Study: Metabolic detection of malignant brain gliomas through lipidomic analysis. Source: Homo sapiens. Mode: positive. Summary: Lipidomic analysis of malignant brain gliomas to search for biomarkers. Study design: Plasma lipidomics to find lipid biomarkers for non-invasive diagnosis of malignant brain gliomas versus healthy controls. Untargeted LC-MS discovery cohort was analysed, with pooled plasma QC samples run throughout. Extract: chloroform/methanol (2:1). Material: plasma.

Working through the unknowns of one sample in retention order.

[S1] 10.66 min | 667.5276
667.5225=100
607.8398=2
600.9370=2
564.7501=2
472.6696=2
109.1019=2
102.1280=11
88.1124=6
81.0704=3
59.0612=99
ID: By mass alone: 102.1280 C6H16N+, 88.1124 C5H14N+, 59.0612 C2H7N2+. Ranked ion formulas (unconfirmed): C38H71N2O7+, score 0.12. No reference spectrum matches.

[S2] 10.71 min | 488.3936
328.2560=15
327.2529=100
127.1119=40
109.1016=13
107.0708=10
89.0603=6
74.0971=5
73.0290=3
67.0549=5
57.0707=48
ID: Tentative composition C27H54NO6+.
Fragment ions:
- 57.0707: C4H9+
- 67.0549: C5H7+
- 107.0708: C4H11O3+
- 109.1016: C8H13+
- 127.1119: C8H15O+
- 327.2529: C19H35O4+

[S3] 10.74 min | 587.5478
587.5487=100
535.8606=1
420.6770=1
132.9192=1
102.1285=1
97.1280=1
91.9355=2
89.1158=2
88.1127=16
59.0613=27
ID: Tentatively N-[2-(hexadecanoylamino)ethyl]octadecanamide, CCCCCCCCCCCCCCCCCC(=O)NCCNC(=O)CCCCCCCCCCCCCCC or a related isomer (C36H72N2O2, [M+Na]+). This ion alone may not settle the call.
Fragment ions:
- 59.0613: C2H7N2+
- 88.1127: C5H14N+
- 102.1285: C6H16N+
- 587.5487: C36H72N2NaO2+ precursor
